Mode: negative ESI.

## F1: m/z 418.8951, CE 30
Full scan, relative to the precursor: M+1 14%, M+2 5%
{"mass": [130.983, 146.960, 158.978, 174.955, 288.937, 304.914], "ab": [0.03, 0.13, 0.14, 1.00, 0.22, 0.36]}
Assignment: Likely inorganic or metal-containing ion. RT 10.3 min.

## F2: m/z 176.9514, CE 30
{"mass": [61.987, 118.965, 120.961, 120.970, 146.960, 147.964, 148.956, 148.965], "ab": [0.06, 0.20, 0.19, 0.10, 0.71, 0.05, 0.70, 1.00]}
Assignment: Likely inorganic or metal-containing ion. The spectrum may be mixed. RT 10.3 min.

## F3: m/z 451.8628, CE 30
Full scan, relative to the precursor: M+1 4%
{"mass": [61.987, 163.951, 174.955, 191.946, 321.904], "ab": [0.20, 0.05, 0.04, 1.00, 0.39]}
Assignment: Likely inorganic or metal-containing ion. RT 10.3 min.

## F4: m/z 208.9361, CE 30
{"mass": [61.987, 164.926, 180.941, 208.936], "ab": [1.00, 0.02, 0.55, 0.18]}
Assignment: Likely inorganic or metal-containing ion. RT 10.3 min.

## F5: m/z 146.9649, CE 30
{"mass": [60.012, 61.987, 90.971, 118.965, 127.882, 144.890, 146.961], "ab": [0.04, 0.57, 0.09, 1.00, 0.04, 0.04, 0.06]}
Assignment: Likely inorganic or metal-containing ion. The spectrum may be mixed. RT 10.3 min.

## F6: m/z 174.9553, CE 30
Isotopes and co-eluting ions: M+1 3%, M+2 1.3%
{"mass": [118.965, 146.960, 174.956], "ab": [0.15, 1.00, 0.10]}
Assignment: Likely inorganic or metal-containing ion. A better scan would help confirm this. RT 10.3 min.

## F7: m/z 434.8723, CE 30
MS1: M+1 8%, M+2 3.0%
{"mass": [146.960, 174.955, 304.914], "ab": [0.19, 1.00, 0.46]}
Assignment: Likely inorganic or metal-containing ion. RT 10.3 min.

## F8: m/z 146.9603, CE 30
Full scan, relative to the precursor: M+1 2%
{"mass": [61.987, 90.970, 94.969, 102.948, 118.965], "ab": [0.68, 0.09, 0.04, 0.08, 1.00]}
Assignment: Likely inorganic or metal-containing ion. RT 10.3 min.

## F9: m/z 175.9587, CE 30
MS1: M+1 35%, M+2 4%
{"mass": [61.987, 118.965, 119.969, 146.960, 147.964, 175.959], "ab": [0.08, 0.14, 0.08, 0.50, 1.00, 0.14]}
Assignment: Likely inorganic or metal-containing ion. RT 10.3 min.

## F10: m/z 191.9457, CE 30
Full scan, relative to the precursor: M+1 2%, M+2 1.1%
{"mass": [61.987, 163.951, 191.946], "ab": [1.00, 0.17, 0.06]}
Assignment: Likely inorganic or metal-containing ion. A better scan would help confirm this. RT 10.3 min.

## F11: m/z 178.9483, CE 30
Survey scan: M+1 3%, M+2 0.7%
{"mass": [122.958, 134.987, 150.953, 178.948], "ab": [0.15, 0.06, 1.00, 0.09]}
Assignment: Likely inorganic or metal-containing ion. A better scan would help confirm this. RT 10.3 min.

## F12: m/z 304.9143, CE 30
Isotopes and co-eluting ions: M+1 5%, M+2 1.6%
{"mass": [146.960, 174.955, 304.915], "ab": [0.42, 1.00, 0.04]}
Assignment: Likely inorganic or metal-containing ion. A better scan would help confirm this. RT 10.3 min.

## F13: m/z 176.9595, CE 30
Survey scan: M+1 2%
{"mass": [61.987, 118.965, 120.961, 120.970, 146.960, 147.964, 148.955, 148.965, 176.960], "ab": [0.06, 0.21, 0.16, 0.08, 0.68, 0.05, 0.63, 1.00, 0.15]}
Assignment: Likely inorganic or metal-containing ion. RT 10.3 min.

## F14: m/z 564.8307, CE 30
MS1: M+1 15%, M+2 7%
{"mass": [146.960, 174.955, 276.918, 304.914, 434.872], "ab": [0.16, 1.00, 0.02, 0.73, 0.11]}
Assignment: Likely inorganic or metal-containing ion. RT 10.3 min.

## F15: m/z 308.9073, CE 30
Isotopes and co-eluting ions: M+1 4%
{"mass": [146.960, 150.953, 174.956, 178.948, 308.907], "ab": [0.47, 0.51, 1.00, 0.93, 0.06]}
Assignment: Likely inorganic or metal-containing ion. RT 10.3 min.

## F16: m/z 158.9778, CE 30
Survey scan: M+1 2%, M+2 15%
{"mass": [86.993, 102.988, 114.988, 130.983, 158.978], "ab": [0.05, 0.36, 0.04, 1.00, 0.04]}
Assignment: Likely magnesium adduct ion: MgC3H3O6-. RT 10.3 min.

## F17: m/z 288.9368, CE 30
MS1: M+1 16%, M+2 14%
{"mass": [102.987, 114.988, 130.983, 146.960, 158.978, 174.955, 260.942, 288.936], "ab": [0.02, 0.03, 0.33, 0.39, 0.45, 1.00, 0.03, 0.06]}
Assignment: Likely inorganic or metal-containing ion. RT 10.3 min.

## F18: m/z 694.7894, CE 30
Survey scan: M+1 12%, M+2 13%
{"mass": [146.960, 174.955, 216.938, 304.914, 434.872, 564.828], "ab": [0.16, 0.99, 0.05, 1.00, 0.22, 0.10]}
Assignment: Likely inorganic or metal-containing ion. RT 10.3 min.

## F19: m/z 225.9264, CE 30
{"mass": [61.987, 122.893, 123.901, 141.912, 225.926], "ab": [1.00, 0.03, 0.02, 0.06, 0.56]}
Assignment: Likely inorganic or metal-containing ion. RT 10.3 min.

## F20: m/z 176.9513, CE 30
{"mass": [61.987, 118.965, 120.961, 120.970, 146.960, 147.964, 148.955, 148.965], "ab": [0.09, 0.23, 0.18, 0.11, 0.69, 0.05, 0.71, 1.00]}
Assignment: Likely inorganic or metal-containing ion. The spectrum may be mixed. RT 10.3 min.

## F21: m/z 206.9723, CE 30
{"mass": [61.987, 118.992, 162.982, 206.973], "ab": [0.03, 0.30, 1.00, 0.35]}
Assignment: Likely inorganic or metal-containing ion. A better scan would help confirm this. RT 10.4 min.

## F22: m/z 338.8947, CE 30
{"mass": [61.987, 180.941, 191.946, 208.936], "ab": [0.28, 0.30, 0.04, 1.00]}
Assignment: Likely inorganic or metal-containing ion. RT 10.4 min.

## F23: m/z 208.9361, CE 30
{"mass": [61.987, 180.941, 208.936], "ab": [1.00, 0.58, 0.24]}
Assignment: Likely inorganic or metal-containing ion. RT 10.4 min.

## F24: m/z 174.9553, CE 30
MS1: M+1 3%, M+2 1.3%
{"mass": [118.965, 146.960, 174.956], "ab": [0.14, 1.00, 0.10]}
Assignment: Likely inorganic or metal-containing ion. A better scan would help confirm this. RT 10.4 min.

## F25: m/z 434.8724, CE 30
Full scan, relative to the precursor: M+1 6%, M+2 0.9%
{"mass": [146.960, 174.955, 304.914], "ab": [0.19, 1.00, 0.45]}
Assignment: Likely inorganic or metal-containing ion. RT 10.4 min.

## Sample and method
Organism: Arabidopsis thaliana
Instrument: Thermo Q Exactive HF hybrid Orbitrap
Run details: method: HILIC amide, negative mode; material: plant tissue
Data set: Arabidopsis Nit1 knockout metabolomics
Accession: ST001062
